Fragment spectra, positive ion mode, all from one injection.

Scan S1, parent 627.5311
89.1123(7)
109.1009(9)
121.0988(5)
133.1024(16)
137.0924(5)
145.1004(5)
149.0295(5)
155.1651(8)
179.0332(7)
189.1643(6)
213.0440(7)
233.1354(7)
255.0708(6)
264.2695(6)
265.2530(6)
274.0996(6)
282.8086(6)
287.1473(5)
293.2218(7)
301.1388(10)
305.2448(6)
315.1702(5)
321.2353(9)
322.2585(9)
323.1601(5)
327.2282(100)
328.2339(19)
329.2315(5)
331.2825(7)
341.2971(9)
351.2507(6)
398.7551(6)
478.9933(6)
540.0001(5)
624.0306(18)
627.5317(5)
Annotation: By mass alone: 145.1004 C11H13+, 109.1009 C8H13+. No confident formula. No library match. Retention 18.6 min.

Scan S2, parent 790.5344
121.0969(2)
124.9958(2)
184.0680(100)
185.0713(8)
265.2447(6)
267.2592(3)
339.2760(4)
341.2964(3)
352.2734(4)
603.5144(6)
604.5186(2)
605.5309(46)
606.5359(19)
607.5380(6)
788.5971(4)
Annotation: Tentative composition C45H77NO8P+. The call may need more than this one scan. Much of the strong signal is not assigned to this ion. Retention 14.7 min.

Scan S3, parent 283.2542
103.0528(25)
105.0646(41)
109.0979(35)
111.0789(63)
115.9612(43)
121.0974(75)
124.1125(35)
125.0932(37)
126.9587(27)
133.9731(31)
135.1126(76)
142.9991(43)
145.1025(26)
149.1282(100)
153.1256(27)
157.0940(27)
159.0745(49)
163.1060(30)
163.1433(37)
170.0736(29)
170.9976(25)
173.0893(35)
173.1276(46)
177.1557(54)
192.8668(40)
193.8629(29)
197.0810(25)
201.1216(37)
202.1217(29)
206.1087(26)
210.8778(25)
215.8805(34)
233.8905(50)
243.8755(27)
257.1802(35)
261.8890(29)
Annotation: No confident formula. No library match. Retention 10.7 min.

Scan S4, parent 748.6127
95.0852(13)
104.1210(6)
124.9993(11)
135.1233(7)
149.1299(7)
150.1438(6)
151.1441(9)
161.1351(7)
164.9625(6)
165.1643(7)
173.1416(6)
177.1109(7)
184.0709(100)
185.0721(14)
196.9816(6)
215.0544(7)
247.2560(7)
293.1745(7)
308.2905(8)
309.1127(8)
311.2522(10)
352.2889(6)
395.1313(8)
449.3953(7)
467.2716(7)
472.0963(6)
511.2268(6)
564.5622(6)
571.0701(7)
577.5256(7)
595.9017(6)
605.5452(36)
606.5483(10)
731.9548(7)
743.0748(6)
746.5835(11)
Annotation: By mass alone: 165.1643 C12H21+, 95.0852 C7H11+. No confident formula. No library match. Retention 14.5 min.

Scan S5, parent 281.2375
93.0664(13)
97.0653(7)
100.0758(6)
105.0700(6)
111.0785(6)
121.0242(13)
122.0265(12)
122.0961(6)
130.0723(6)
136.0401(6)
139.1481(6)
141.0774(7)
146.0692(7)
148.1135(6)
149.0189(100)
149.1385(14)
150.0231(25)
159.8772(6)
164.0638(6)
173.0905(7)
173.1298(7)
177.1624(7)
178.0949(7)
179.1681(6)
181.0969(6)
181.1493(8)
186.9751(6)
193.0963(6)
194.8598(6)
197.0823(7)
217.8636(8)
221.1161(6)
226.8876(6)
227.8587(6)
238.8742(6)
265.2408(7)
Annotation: By mass alone: 149.1385 C5H17N4O+. No confident formula. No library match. Retention 14.6 min.

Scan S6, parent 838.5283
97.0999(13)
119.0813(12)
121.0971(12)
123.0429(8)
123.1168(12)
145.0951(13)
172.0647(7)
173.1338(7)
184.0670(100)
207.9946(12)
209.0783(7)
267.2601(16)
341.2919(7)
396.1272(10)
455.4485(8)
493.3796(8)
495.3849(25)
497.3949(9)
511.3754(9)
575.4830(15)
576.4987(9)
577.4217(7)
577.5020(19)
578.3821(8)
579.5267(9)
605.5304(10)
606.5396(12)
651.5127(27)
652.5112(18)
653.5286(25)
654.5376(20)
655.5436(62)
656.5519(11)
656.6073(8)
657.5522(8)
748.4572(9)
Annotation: By mass alone: 123.1168 C9H15+, 97.0999 C7H13+. No confident formula. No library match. Retention 15.0 min.

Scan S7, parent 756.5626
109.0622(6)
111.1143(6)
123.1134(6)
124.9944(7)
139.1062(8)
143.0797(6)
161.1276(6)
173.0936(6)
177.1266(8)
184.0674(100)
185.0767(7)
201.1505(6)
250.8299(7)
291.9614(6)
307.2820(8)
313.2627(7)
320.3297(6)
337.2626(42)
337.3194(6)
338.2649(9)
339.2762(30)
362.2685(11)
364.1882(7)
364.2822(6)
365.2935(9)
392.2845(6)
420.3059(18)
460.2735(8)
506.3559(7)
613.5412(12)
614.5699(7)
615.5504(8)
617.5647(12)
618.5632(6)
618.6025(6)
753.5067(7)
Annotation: Tentative composition C41H79N3O7P+. Retention 15.0 min.

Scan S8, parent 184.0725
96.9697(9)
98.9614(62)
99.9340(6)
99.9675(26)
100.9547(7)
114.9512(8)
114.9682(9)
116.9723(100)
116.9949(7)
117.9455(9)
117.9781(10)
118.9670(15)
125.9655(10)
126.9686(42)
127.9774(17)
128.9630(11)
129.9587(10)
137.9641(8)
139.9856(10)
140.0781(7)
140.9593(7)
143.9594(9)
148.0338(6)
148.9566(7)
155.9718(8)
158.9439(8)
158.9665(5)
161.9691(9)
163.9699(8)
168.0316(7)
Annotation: Tentative composition C5H15NO4P+. Much of the strong signal is not assigned to this ion. Retention 11.4 min.

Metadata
Instrument: maXis
Study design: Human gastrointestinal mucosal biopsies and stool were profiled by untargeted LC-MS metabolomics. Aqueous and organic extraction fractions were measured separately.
Method: aqueous extract, maXis
Run type: blank
Dataset: Human dataset
